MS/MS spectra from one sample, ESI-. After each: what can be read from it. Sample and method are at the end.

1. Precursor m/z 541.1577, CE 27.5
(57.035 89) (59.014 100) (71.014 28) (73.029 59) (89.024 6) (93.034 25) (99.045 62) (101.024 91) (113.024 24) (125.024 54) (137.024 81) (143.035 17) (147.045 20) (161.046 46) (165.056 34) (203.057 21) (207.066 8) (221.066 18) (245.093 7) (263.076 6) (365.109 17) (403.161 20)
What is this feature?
Ranked ion formulas (unconfirmed): C24H29O14- 0.55. Top candidate: [M-H]- of C24H30O14. Assuming C24H29O14-: fragments: 365.109 C14H21O11-, 221.066 C8H13O7-, 207.066 C11H11O4-, 203.057 C8H11O6-, 165.056 C9H9O3-, 161.046 C6H9O5-, 147.045 C9H7O2-, 143.035 C6H7O4-, 137.024 C7H5O3-, 125.024 C6H5O3-, 113.024 C5H5O3-, 101.024 C4H5O3-, 99.045 C5H7O2-, 93.034 C6H5O-, 89.024 C3H5O3-, 73.029 C3H5O2-, 71.014 C3H3O2-, 59.014 C2H3O2-, 57.035 C3H5O-. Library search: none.

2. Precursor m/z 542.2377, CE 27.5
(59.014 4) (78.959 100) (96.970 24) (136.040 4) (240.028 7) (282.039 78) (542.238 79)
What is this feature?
Ranked ion formulas (unconfirmed): C22H41NO12P- 0.81. Assuming C22H41NO12P-: fragments: 282.039 C8H13NO8P-, 240.028 C6H11NO7P-, 136.040 C7H6NO2-, 96.970 H2O4P-, 78.959 O3P-. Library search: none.

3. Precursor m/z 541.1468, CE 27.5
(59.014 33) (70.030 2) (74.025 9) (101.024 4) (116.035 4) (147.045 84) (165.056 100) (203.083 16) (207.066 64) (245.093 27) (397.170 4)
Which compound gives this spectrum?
Fragments with one fitting formula: 74.025 C2H4NO2-, 59.014 C2H3O2-. Ranked ion formulas (unconfirmed): C26H25N2O11- 0.40; C27H29N2O6S2- 0.11. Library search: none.

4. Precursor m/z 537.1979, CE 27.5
(59.014 49)[C2H3O2-] (71.014 22)[C3H3O2-] (89.024 30)[C3H5O3-] (101.024 15)[C4H5O3-] (109.029 5)[C6H5O2-] (113.024 11)[C5H5O3-] (151.040 24)[C8H7O3-] (179.056 5)[C6H11O6-] (191.071 6)[C11H11O3-] (202.064 5) (279.067 13)[C17H11O4-] (282.089 9) (294.089 5) (297.113 18)[C18H17O4-] (312.100 18)[C18H16O5-•] (323.092 5) (324.101 19)[C19H16O5-•] (327.124 55)[C19H19O5-] (339.124 53)[C20H19O5- (loss of C6H14O7)] (357.134 15)[C20H21O6- (loss of C6H12O6)] (375.145 30)[C20H23O7- (loss of C6H10O5)] (537.201 100)[precursor]
Annotation?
[M-H]- of C26H34O12; probably COc1cc(C(O)C2COC(c3ccc(OC4OC(CO)C(O)C(O)C4O)c(OC)c3)C2CO)ccc1O or a near isomer. Class: Lignan glycosides. Confidence 0.71.

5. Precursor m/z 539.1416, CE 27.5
(93.035 5)[C6H5O-] (96.960 3) (111.045 4) (135.045 56)[C8H7O2-] (137.024 6)[C7H5O3-] (139.003 3) (161.024 19)[C9H5O3-] (173.045 3) (179.035 100)[C9H7O4-] (335.078 30)[C16H15O8-] (347.113 4) (377.128 4) (383.099 3) (539.141 61)[precursor]
Identity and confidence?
Ion C24H27O14-, likely [M-H]- of C24H28O14; structure open. Confidence 0.72.

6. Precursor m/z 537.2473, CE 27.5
(52.961 1) (78.959 9)[O3P-] (83.014 3)[C4H3O2-] (118.042 2) (125.097 4)[C8H13O-] (152.996 31)[C3H6O5P-] (163.113 2)[C11H15O-] (165.128 7)[C11H17O-] (167.107 2)[C10H15O2-] (171.007 2)[C3H8O6P-] (181.123 3)[C11H17O2-] (209.119 17)[C12H17O3-] (214.151 2) (220.242 2) (238.256 2) (247.206 8) (273.184 2) (291.196 24)[C18H27O3-] (374.232 2) (537.247 100)[precursor]
What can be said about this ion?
Ion C24H42O11P-, likely [M-H]- of C24H43O11P; structure open. Class: Glycerophospholipids. Confidence 0.89.

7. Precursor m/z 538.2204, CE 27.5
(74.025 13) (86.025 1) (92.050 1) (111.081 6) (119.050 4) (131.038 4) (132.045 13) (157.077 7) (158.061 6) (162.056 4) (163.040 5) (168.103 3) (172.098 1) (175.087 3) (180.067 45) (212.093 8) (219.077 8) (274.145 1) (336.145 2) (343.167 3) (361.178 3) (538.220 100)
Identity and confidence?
Fragments with one fitting formula: 157.077 C10H9N2-, 111.081 C7H11O-, 74.025 C2H4NO2-. Ranked ion formulas (unconfirmed): C28H32N3O8- 0.18. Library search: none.

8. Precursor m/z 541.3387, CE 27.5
(59.014 100)[C2H3O2-] (61.988 6) (125.097 4)[C8H13O-] (277.217 6)[C18H29O2-] (297.243 2)
What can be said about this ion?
Tentative composition C29H49O9-. Confidence 0.81.

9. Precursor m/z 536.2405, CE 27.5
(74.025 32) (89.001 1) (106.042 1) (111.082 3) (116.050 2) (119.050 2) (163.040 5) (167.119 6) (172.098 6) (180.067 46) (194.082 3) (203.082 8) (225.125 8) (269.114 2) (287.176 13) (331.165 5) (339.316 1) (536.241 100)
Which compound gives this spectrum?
Ranked ion formulas (unconfirmed): C29H34N3O7- 0.55. Assuming C29H34N3O7-: assigned ions: 287.176 C17H23N2O2-, 225.125 C11H17N2O3-, 203.082 C11H11N2O2-, 194.082 C10H12NO3-, 180.067 C9H10NO3-, 172.098 C8H14NO3-, 167.119 C9H15N2O-, 163.040 C9H7O3-, 111.082 C7H11O-, 74.025 C2H4NO2-. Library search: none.

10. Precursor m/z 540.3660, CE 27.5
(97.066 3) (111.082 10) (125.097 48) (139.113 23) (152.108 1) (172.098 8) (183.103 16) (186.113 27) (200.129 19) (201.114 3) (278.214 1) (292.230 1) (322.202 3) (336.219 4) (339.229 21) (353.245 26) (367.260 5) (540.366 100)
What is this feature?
Fragments with one fitting formula: 172.098 C8H14NO3-, 139.113 C9H15O-, 125.097 C8H13O-, 111.082 C7H11O-, 97.066 C6H9O-. Ranked ion formulas (unconfirmed): C28H50N3O7- 0.21. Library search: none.

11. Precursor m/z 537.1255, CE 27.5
(93.034 5)[C6H5O-] (108.022 14)[C6H4O2-•] (109.029 9)[C6H5O2-] (137.024 26)[C7H5O3-] (152.011 100)[C7H4O4-•] (153.019 3) (163.040 3) (241.072 3) (399.093 12)[C17H19O11- (loss of C7H6O3)] (417.104 12)[C17H21O12- (loss of C7H4O2)] (537.125 85)[precursor]
Which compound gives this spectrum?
[M-H]- of C24H26O14; probably O=C(OCC1(O)COC(OC2C(Oc3ccc(O)c(C(=O)O)c3)OCC(O)C2O)C1O)c1ccc(O)cc1 or a near isomer. Confidence 0.74.
Ranked candidates for C24H26O14 [M-H]-: O=C(OCC1(O)COC(OC2C(Oc3ccc(O)c(C(=O)O)c3)OCC(O)C2O)C1O)c1ccc(O)cc1: 0.74; something else: 0.26

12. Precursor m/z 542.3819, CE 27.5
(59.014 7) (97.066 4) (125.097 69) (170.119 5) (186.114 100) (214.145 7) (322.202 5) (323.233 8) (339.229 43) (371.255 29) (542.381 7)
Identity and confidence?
Fragments with one fitting formula: 125.097 C8H13O-, 59.014 C2H3O2-. Ranked ion formulas (unconfirmed): C28H52N3O7- 0.16. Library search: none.

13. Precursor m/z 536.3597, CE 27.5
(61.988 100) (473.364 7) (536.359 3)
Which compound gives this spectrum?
Tentative composition C30H50NO7-. Confidence 0.81.

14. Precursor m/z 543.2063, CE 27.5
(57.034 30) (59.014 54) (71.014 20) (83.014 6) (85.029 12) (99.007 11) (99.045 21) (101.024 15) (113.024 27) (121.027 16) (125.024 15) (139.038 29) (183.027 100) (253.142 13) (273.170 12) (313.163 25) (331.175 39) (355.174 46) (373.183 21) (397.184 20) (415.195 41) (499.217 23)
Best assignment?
Neutral losses: CO2 to 499.217. Fragments with one fitting formula: 113.024 C5H5O3-, 101.024 C4H5O3-, 99.045 C5H7O2-, 85.029 C4H5O2-, 83.014 C4H3O2-, 71.014 C3H3O2-, 59.014 C2H3O2-, 57.034 C3H5O-. No confident formula. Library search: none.

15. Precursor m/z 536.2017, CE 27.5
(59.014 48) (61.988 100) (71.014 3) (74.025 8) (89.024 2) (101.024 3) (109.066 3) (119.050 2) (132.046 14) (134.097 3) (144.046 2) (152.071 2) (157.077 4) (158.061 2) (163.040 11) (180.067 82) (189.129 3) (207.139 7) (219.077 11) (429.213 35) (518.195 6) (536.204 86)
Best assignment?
Fragments with one fitting formula: 74.025 C2H4NO2-, 59.014 C2H3O2-. No confident formula. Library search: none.

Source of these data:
Organism listed for the study: Astragalus membranaceus
Mass spectrometer: Q Exactive
Data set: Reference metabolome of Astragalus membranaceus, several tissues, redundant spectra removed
